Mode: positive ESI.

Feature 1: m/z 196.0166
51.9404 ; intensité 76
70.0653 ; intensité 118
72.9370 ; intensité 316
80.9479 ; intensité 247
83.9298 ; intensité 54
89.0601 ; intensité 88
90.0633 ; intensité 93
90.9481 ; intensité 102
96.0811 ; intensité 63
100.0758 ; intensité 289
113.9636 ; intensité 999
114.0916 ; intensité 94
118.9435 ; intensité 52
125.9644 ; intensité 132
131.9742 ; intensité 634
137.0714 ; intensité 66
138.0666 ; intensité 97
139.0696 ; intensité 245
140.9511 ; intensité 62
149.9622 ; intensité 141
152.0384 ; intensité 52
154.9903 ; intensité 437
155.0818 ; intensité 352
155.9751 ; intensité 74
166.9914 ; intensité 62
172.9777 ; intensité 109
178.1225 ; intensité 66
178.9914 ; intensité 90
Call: Probably not a sample metabolite as such: iron adduct ion, FeC6H10N3O+. RT = 617 s

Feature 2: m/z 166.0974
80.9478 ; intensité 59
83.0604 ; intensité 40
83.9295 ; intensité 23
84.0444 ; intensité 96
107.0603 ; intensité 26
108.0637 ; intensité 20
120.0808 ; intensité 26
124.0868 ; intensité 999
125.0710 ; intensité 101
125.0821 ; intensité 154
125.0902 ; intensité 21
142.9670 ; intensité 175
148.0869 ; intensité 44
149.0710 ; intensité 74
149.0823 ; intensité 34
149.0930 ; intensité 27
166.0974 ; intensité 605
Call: C8H12N3O+; most likely C8H11N3O as [M+H]+. No structure assigned. RT = 620 s.
Possible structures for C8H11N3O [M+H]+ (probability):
- N-(2,5-dimethylpyrimidin-4-yl)acetamide, CC(=O)Nc1nc(C)ncc1C (in silico) 9%
- CC(=O)Nc1cnc(C)nc1C (in silico) 4%
- CC(=O)Nc1nc(C)cnc1C (in silico) 4%
- none of these 83%

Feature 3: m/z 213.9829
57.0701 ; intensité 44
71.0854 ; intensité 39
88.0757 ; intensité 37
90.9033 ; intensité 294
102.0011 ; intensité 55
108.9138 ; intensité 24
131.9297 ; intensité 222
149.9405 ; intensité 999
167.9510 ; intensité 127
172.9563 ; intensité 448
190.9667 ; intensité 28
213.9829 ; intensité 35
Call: Reads as inorganic or metal-containing ion. RT = 622 s

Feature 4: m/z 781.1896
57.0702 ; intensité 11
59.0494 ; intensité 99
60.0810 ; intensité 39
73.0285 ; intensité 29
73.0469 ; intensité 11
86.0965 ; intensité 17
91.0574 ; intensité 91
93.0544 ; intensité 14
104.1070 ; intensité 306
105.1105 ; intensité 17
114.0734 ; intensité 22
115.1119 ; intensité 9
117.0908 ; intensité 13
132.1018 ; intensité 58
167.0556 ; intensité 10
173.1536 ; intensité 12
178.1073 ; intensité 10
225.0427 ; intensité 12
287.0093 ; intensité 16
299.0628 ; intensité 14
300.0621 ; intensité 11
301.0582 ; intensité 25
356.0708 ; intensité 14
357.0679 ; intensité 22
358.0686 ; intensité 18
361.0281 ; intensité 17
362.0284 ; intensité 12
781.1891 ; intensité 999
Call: Fragments with one fitting formula: 132.1018 C6H14NO2+, 104.1070 C5H14NO+, 73.0285 C3H5O2+, 60.0810 C3H10N+, 59.0494 C3H7O+. Commonly read as 104.1070 (choline), though other structures fit. RT = 630 s

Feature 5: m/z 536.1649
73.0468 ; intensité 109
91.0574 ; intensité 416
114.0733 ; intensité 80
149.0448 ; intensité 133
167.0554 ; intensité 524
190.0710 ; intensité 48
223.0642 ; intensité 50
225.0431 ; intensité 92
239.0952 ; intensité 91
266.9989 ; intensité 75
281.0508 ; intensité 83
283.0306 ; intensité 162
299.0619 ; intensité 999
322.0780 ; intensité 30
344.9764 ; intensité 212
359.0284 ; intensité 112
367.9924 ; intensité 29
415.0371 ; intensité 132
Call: Reads as siloxane background ion. RT = 653 s

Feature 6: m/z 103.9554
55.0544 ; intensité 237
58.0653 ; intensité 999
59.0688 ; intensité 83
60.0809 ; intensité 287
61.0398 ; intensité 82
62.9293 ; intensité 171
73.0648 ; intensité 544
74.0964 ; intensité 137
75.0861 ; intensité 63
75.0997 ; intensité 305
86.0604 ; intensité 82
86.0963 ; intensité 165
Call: Unknown. RT = 684 s

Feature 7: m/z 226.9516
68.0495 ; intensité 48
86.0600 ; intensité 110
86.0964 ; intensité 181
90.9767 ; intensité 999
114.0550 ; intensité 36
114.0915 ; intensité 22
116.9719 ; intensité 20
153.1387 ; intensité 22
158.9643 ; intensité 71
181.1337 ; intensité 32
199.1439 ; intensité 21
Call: Probably not a sample metabolite as such: salt cluster ion, C3H3O6Na4+. RT = 700 s

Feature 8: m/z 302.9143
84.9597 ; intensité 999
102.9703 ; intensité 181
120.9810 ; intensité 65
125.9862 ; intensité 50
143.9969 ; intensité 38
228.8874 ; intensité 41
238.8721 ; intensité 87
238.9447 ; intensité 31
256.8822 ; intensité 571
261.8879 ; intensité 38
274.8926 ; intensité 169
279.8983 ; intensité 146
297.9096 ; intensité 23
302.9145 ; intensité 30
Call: Reads as inorganic or metal-containing ion. RT = 706 s

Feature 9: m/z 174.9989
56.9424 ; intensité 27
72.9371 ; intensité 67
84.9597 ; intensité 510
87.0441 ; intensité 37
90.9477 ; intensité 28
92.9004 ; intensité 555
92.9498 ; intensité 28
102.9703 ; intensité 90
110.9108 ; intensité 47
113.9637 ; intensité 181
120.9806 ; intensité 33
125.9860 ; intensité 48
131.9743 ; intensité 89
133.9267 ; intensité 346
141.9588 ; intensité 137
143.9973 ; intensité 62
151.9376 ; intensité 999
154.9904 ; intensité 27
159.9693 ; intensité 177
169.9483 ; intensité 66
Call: Reads as inorganic or metal-containing ion. RT = 707 s

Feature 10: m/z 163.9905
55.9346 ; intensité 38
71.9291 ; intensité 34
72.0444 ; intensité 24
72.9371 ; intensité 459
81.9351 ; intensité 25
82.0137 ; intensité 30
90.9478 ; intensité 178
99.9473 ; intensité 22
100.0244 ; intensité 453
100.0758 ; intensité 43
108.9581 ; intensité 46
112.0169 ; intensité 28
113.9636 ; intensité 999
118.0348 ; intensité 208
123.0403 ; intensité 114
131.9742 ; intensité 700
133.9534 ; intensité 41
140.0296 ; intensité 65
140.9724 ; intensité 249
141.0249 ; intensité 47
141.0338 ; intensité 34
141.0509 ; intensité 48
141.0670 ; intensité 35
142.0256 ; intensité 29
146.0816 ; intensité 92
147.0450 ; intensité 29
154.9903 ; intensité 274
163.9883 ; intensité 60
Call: Probably not a sample metabolite as such: iron adduct ion, FeC5H6N3+. RT = 708 s

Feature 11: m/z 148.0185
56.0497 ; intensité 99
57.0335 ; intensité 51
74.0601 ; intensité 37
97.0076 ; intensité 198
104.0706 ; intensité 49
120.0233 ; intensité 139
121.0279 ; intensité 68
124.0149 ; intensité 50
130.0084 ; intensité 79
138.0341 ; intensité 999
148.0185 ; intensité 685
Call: Mass differences fit CO to 120.0233. Fragments with one fitting formula: 57.0335 C3H5O+, 56.0497 C3H6N+. RT = 720 s

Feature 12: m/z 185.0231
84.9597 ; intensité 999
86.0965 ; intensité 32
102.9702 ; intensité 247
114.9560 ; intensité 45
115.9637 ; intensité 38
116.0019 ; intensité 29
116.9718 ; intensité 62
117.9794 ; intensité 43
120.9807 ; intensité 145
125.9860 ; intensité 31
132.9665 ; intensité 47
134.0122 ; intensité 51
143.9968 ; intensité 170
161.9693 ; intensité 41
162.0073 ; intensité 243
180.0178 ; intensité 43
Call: Probably not a sample metabolite as such: calcium adduct ion, CaC5H9N2O3+. RT = 735 s

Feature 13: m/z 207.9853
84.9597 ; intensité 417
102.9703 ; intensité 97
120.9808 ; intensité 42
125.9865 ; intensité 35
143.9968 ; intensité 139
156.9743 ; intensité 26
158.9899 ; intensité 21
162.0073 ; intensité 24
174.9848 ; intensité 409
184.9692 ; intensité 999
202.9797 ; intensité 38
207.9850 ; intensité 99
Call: Reads as inorganic or metal-containing ion. RT = 737 s

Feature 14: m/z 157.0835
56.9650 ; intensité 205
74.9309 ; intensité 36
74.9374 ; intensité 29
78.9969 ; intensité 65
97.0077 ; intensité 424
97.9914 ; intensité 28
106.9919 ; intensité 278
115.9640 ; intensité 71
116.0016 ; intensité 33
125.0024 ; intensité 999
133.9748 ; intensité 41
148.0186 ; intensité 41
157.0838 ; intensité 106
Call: Ion formula probably C6H14NaO3+. This spectrum alone may not be enough to confirm it. Much of the strong signal is not assigned to this ion. RT = 743 s

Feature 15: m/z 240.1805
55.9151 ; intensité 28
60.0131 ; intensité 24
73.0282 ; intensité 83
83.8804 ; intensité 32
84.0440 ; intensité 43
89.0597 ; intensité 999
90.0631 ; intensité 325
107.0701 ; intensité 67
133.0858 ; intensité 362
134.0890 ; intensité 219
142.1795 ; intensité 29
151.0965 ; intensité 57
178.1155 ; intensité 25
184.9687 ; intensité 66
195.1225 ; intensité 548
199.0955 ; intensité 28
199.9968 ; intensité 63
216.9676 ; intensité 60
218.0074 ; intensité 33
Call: Ion formula probably C10H26NO5+. This spectrum alone may not be enough to confirm it. RT = 754 s.
Possible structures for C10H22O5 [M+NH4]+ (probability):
- 3,6,9,12-Tetraoxatetradecan-1-ol, CCOCCOCCOCCOCCO 54%
- none of these 46%

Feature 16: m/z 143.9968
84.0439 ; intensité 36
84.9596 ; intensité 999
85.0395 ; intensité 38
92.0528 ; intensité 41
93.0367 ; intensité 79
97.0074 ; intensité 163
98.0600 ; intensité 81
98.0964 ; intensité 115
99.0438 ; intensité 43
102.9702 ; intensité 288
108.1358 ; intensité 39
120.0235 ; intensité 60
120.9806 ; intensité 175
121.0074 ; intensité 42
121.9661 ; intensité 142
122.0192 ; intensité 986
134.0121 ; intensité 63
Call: No confident match or formula. RT = 763 s

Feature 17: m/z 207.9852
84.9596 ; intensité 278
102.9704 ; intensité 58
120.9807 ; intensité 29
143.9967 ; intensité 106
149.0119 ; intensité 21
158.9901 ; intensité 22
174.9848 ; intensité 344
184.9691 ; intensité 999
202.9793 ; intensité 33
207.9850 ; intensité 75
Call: Reads as inorganic or metal-containing ion. RT = 766 s

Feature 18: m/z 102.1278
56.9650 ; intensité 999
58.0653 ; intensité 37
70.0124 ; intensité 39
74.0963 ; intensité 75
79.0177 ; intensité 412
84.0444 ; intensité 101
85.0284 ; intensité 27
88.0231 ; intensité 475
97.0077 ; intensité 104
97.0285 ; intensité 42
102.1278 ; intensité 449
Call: Ion formula probably C6H16N+. This spectrum alone may not be enough to confirm it. Much of the strong signal is not assigned to this ion. RT = 767 s

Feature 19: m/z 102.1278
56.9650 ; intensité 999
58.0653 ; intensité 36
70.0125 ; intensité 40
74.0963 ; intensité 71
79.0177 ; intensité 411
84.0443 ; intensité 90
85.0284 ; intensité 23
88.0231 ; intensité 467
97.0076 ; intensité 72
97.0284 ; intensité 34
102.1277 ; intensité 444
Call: Ion formula probably C6H16N+. This spectrum alone may not be enough to confirm it. Much of the strong signal is not assigned to this ion. RT = 821 s

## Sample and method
Instrument: Q Exactive Plus
Run details: run type: blank; method: Q Exactive Plus, positive ESI
Project: 18 Bacterial Strains 03092020
